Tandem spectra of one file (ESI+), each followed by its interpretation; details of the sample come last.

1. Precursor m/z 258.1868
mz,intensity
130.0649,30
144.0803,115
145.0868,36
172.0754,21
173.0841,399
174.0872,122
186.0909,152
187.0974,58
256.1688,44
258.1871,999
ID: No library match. No formula scored well. By mass alone: 144.0803 C10H10N+, 130.0649 C9H8N+. RT = 9.8 min

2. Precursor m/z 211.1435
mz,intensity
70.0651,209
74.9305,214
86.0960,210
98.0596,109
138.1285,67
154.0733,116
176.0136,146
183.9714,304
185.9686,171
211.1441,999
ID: Likely formula C11H18N2O2 ([M+H]+, ion C11H19N2O2+). RT = 9.9 min

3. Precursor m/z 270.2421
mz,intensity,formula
81.0696,103,C6H9+
95.0853,157,C7H11+
109.1012,74,C8H13+
159.0676,617,
160.0727,102,
172.0751,154,
184.0754,93,
224.2372,999,C15H30N+
225.2410,145,
270.2427,483,C16H32NO2+ (precursor)
ID: Likely formula C16H31NO2 ([M+H]+, ion C16H32NO2+). Confidence 0.75. RT = 9.9 min.
Candidates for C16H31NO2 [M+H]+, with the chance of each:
  2-aminohexadec-9-enoic acid, CCCCCCC=CCCCCCCC(N)C(=O)O (0.15)
  1-undecylpyrrolidine-2-carboxylic acid, CCCCCCCCCCCN1CCCC1C(=O)O (0.06)
  CCCCCCCCCCNC1(C(=O)O)CCCC1 (0.06)
  azacyclohexadecane-2-carboxylic acid, O=C(O)C1CCCCCCCCCCCCCCN1 (0.05)
  not listed (0.68)

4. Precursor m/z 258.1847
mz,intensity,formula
144.0803,62,C10H10N+
145.0860,18,
173.0830,392,C11H11NO+•
174.0869,72,
184.0753,32,
186.0909,63,C12H12NO+ (*CCc1[nH]c2ccccc2c(=O)c1C)
187.0973,25,
198.0908,25,
256.1690,244,
258.1847,999,C17H24NO+ (precursor)
ID: [M+H]+ of C17H23NO, probably HMHQ, CCCCCCCc1[nH]c2ccccc2c(=O)c1C. Confidence 0.81. RT = 10.0 min.
Candidates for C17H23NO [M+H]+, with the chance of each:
  HMHQ, CCCCCCCc1[nH]c2ccccc2c(=O)c1C (0.81)
  not listed (0.19)

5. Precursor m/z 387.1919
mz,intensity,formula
83.0492,61,C5H7O+
119.0489,216,C8H7O+
175.0151,999,C6H8O4P+
176.0191,53,
227.0464,61,C10H12O4P+
231.0775,58,C10H16O4P+
275.0681,55,C11H16O6P+
331.1301,799,C15H24O6P+
332.1339,138,
387.1928,620,C19H32O6P+ (precursor)
ID: Tentative composition C19H32O6P+. Confidence 0.66. RT = 10.0 min.
Candidates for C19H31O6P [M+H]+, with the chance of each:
  CC(C)(C)c1ccc(OP2(=O)OCC(CO)(CO)CO2)c(C(C)(C)C)c1 (in silico) (0.18)
  not listed (0.82)

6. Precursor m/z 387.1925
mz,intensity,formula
83.0489,87,C5H7O+
147.1162,46,C11H15+
175.0150,999,C6H8O4P+
176.0186,57,
227.0465,68,C10H12O4P+
231.0766,59,C10H16O4P+
275.0669,56,C11H16O6P+
331.1302,837,C15H24O6P+
332.1342,140,
387.1926,647,C19H32O6P+ (precursor)
ID: Tentative composition C19H32O6P+. Confidence 0.66. RT = 10.0 min.
Candidates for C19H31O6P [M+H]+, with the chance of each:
  CC(C)(C)c1ccc(OP2(=O)OCC(CO)(CO)CO2)c(C(C)(C)C)c1 (in silico) (0.18)
  not listed (0.82)

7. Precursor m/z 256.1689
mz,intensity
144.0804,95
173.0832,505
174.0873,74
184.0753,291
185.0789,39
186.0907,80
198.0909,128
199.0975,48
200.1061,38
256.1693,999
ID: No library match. Tentative formulas, best first: C17H22NO+ (72% of fragment height). If right, neutral C17H21NO, [M+H]+. Under C17H22NO+: main product ions: 200.1061 C13H14NO+, 198.0909 C13H12NO+, 186.0907 C12H12NO+, 184.0753 C12H10NO+, 144.0804 C10H10N+. RT = 10.0 min

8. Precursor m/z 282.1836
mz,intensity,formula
173.0834,412,C11H11NO+•
174.0880,130,
184.0752,121,C12H10NO+
186.0910,73,C12H12NO+
197.0836,51,C13H11NO+•
198.0910,151,C13H12NO+
212.1065,104,C14H14NO+
226.1230,66,C15H16NO+
282.1849,999,C19H24NO+ (precursor)
ID: Likely formula C19H23NO ([M+H]+, ion C19H24NO+). Confidence 0.81. RT = 10.0 min.
Candidates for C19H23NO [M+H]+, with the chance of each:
  3-methyl-2-[(1E,3E)-nona-1,3-dienyl]-1H-quinolin-4-one, CCCCCC=CC=Cc1[nH]c2ccccc2c(=O)c1C (0.13)
  2-[(2E)-3,7-dimethylocta-2,6-dienyl]-1H-quinolin-4-one, CC(C)=CCCC(C)=CCc1cc(=O)c2ccccc2[nH]1 (0.06)
  CCC=CCCC1CCc2cc(=O)c3ccccc3n2C1 (0.05)
  CCC=CCC=CCCc1cc(=O)c2ccccc2n1C (in silico) (0.03)
  not listed (0.73)

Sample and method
Organism: Burkholderia
Mass spectrometer: impact
Time: 48 h
Medium: LB
Extract: ethyl acetate
Study: Burkholderia trimethoprim LB
Keywords: Burkholderia, Trimethoprim
